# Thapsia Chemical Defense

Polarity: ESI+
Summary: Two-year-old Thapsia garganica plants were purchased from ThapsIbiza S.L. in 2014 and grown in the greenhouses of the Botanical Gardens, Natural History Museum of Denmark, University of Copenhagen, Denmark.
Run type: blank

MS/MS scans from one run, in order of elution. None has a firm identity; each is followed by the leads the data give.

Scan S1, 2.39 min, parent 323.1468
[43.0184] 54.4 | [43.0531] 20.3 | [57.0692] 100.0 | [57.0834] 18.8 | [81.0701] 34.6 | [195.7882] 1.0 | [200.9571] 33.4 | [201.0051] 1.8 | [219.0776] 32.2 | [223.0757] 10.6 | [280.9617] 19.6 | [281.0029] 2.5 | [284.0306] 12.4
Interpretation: Ion formula probably C15H24NaO6+. This scan alone may not settle the call.
Possible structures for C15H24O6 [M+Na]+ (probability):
- 0.11 2-[2-(2-prop-2-enoyloxypropoxy)propoxy]propyl prop-2-enoate, C=CC(=O)OCC(C)OCC(C)OCC(C)OC(=O)C=C
- 0.89 other
Peaks:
- m/z 43.0184 C2H3O+
- m/z 43.0531 C3H7+
- m/z 57.0692 C4H9+
- m/z 81.0701 C6H9+

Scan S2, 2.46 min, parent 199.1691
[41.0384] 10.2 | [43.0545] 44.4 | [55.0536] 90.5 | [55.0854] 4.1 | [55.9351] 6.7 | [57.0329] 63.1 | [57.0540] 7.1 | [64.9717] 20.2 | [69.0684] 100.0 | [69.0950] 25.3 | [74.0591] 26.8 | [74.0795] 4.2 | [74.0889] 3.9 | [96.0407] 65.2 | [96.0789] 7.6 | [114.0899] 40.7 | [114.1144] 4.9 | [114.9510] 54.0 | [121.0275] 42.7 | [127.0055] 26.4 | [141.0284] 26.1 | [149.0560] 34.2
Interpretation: C12H23O2+; most likely C12H22O2 as [M+H]+. No structure assigned. Some main peaks are unassigned, so the spectrum may be mixed.

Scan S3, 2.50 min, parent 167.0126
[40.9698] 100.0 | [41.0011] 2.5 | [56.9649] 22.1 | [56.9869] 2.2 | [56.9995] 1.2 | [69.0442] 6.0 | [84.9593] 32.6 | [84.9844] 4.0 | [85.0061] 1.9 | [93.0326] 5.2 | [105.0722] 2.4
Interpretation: Reads as inorganic or metal-containing ion.

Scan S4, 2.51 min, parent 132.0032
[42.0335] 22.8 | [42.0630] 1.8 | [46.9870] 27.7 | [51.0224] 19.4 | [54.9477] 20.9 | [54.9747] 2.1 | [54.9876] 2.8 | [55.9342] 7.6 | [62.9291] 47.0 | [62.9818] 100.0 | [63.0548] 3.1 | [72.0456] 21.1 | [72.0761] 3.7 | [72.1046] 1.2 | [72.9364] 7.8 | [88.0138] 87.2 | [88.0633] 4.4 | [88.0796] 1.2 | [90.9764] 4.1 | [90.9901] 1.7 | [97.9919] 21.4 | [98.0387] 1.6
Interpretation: Reads as inorganic or metal-containing ion.

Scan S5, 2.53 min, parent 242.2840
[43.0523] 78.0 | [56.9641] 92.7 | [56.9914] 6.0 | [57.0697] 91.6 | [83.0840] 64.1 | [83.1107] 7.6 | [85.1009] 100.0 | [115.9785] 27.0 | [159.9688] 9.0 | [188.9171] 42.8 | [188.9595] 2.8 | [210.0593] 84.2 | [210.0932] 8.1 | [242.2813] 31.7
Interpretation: The ion is C16H36N+. Some main peaks are unassigned, so the spectrum may be mixed.

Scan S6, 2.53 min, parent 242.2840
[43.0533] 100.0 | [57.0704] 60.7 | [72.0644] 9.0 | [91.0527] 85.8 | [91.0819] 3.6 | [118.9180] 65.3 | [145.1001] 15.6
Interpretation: The ion is C16H36N+.

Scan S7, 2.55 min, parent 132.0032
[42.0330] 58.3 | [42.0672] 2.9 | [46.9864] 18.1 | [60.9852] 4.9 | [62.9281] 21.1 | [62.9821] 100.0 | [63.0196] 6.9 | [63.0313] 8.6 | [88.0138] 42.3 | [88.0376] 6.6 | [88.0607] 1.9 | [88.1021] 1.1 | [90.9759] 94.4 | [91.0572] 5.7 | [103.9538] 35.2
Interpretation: Reads as inorganic or metal-containing ion.

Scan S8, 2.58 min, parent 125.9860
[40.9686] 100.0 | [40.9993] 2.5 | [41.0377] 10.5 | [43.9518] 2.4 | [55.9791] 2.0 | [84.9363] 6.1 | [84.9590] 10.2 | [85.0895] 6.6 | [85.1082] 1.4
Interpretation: Reads as inorganic or metal-containing ion. This scan alone may not settle the call.

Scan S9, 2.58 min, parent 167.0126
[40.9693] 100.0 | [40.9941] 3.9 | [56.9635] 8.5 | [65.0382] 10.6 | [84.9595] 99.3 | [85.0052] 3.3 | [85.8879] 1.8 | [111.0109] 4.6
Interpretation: Reads as inorganic or metal-containing ion.

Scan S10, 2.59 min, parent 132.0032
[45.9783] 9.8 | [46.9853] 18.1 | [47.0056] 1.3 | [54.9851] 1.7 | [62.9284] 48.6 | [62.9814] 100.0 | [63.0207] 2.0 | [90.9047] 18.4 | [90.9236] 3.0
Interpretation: Reads as inorganic or metal-containing ion.

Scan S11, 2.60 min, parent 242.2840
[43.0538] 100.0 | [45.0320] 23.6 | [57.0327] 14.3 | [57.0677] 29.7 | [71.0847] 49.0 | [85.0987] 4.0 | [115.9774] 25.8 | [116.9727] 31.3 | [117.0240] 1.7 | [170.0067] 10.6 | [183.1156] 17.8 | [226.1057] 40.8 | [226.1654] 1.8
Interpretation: The ion is C16H36N+. Some main peaks are unassigned, so the spectrum may be mixed.

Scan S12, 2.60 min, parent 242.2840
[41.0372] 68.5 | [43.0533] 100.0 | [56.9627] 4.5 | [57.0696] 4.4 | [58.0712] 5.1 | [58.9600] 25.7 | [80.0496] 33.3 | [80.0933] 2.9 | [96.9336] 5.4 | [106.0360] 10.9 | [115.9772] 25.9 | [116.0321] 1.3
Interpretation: The ion is C16H36N+.

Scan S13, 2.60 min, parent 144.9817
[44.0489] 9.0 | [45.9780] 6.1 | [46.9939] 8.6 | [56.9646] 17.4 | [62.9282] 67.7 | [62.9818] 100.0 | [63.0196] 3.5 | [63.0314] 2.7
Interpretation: Ion formula probably C2H7ClO3P+. Some main peaks are unassigned, so the spectrum may be mixed.

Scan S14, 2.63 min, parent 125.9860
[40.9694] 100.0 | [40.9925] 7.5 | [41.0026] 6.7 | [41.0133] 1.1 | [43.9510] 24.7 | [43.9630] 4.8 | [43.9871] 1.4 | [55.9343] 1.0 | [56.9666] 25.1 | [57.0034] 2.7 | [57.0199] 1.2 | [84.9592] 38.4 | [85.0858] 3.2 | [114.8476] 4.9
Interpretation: Reads as inorganic or metal-containing ion.

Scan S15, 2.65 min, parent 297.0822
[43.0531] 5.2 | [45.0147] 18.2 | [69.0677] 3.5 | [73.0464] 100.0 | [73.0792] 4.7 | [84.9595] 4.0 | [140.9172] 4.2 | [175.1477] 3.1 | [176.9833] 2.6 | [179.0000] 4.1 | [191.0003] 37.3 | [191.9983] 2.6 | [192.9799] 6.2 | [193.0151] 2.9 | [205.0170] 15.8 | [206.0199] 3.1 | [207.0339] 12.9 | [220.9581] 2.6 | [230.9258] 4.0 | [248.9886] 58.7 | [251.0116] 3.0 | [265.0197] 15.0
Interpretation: Reads as siloxane background ion.

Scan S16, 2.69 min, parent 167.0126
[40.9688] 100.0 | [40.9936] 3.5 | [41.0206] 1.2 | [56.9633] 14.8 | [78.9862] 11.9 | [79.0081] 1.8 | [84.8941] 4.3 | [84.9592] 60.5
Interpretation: Reads as inorganic or metal-containing ion.

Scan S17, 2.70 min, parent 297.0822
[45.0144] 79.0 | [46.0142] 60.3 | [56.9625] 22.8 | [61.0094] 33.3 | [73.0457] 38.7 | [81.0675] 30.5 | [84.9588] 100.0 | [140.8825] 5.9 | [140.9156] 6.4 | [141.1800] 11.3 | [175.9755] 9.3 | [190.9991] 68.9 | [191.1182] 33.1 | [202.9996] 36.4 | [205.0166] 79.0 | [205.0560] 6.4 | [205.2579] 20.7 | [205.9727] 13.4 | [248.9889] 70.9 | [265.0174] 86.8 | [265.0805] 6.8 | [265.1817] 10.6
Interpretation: Reads as siloxane background ion. This scan alone may not settle the call.

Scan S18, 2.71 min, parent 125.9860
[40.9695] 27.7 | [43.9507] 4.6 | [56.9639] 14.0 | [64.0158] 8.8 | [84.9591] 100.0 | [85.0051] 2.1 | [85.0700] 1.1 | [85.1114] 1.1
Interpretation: Reads as inorganic or metal-containing ion.

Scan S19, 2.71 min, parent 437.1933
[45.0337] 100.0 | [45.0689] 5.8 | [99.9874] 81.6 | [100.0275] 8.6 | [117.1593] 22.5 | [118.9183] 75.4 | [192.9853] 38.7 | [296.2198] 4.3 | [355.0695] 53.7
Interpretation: Ion formula probably C24H30NaO6+. This scan alone may not settle the call. Some main peaks are unassigned, so the spectrum may be mixed.

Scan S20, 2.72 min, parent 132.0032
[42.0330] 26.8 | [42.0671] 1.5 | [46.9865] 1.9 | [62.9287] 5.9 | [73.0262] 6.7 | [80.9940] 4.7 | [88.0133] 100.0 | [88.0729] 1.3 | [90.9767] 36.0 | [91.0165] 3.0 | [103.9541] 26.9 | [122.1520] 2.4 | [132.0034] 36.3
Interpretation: Reads as inorganic or metal-containing ion. This scan alone may not settle the call.

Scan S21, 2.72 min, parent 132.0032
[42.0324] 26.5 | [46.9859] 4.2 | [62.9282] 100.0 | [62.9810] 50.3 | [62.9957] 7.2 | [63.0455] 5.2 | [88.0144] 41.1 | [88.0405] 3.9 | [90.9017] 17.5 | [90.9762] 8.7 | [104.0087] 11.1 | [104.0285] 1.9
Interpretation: Reads as inorganic or metal-containing ion.

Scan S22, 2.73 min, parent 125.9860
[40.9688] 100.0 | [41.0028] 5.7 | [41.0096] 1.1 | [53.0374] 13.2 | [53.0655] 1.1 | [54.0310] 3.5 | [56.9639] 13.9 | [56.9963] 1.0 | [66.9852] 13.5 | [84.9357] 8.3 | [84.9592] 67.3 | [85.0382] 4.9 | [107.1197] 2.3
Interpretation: Reads as inorganic or metal-containing ion.
